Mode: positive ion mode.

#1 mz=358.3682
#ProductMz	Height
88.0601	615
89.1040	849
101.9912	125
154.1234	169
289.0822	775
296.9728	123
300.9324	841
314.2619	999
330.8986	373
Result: Tentative composition C22H48NO2+. Some main peaks are unassigned, so the spectrum may be mixed. RT = 28.0 min

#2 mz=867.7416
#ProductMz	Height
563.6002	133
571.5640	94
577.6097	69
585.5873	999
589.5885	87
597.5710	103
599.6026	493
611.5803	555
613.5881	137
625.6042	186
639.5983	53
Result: The ion is C54H100NaO6+. This scan alone may not settle the call. RT = 28.0 min

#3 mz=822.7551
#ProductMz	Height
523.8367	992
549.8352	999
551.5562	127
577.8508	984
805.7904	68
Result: Tentative composition C51H100NO6+. This scan alone may not settle the call. Some main peaks are unassigned, so the spectrum may be mixed. RT = 27.7 min

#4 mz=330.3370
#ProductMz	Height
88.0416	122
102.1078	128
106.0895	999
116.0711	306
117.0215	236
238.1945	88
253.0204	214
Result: Likely formula C20H40O2 ([M+NH4]+, ion C20H44NO2+). Some main peaks are unassigned, so the spectrum may be mixed. RT = 28.0 min

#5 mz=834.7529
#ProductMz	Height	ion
95.0855	14	C7H11+
109.1013	9	C8H13+
225.2217	21	C15H29O+
272.2969	13
523.4725	80	C33H63O4+
545.4546	67
569.5413	17
570.5478	217	C35H72NO4+
591.5253	17
592.5297	210	C37H70NO4+
834.7547	999	C52H100NO6+ precursor
Result: Tentative composition C52H100NO6+. This scan alone may not settle the call. RT = 27.8 min

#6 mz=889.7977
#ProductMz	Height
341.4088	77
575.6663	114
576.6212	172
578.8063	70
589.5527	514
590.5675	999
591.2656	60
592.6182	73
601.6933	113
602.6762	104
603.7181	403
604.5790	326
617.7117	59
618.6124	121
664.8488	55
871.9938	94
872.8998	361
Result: Tentative composition C55H105N2O6+. This ion alone may not settle the call. RT = 27.9 min

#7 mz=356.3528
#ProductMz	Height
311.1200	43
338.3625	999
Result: Tentative composition C22H46NO2+. Some main peaks are unassigned, so the spectrum may be mixed. RT = 27.7 min

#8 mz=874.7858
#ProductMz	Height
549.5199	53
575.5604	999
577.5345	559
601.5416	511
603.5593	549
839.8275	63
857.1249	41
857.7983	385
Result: The ion is C55H104NO6+. This scan alone may not settle the call. RT = 27.9 min

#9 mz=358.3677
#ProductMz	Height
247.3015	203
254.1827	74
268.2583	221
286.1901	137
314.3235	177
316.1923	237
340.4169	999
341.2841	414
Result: Tentative composition C22H48NO2+. RT = 27.8 min

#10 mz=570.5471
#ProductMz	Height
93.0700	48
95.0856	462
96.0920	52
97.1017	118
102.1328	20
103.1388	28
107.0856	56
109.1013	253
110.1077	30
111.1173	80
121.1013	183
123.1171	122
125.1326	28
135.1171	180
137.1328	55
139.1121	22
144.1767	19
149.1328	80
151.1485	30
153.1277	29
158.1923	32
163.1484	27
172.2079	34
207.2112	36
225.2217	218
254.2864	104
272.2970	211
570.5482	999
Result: Small ions: 163.1484 C12H19+, 153.1277 C10H17O+, 151.1485 C11H19+, 149.1328 C11H17+, 137.1328 C10H17+, 135.1171 C10H15+, 125.1326 C9H17+, 123.1171 C9H15+, 121.1013 C9H13+, 111.1173 C8H15+, 109.1013 C8H13+, 107.0856 C8H11+, 97.1017 C7H13+, 95.0856 C7H11+, 93.0700 C7H9+. Candidate ion formulas, none certain: C35H72NO4+ 0.42. RT = 27.8 min

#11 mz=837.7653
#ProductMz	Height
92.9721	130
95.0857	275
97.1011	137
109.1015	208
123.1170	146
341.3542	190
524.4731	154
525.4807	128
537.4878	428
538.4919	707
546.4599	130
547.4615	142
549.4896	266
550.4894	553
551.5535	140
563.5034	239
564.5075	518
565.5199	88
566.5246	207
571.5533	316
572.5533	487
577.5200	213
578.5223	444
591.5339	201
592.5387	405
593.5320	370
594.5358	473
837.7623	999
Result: Tentative composition C51H101N2O6+. This ion alone may not settle the call. RT = 27.9 min

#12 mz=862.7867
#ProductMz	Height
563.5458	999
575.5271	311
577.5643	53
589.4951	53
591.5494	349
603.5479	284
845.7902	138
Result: Tentative composition C54H104NO6+. RT = 27.9 min

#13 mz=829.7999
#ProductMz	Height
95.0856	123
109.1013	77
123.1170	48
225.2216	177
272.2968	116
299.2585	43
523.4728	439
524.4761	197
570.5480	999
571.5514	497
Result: Small ions: 109.1013 C8H13+, 95.0856 C7H11+. RT = 27.7 min

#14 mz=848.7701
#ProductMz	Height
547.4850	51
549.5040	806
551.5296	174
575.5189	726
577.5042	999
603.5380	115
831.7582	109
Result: Tentative composition C53H102NO6+. RT = 27.9 min

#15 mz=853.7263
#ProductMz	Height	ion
549.5946	87
551.6434	47
569.5934	124
571.5909	656
572.5616	119
573.5947	247	C38H78NaO+
574.5934	41
575.6093	115
577.6250	92
597.5956	999
598.5977	178
599.6150	598	C42H79O+
600.6061	95
625.6212	126
Result: Likely formula C53H98O6 ([M+Na]+, ion C53H98NaO6+). This scan alone may not settle the call. RT = 27.9 min

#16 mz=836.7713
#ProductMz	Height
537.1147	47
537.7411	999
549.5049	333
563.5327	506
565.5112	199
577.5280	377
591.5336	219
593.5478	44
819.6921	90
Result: Tentative composition C52H102NO6+. RT = 27.9 min

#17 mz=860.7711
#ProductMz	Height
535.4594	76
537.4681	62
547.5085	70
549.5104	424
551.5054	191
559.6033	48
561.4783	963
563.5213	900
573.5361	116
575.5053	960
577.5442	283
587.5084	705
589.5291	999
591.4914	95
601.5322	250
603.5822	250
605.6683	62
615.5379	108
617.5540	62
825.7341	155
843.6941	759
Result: The ion is C54H102NO6+. RT = 27.7 min

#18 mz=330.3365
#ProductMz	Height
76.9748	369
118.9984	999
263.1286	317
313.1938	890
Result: The ion is C20H44NO2+. Some main peaks are unassigned, so the spectrum may be mixed. RT = 27.8 min

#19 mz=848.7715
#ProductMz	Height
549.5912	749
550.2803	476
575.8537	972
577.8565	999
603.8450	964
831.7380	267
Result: Tentative composition C53H102NO6+. Some main peaks are unassigned, so the spectrum may be mixed. RT = 27.7 min

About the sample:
Organism: Homo sapiens
Acquired on: LTQ Orbitrap Velos
Study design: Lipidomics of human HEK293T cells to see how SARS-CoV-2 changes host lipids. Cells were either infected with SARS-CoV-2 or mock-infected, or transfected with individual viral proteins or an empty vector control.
Run details: material: cells; strain: HEK293T; time: 48 h
Title: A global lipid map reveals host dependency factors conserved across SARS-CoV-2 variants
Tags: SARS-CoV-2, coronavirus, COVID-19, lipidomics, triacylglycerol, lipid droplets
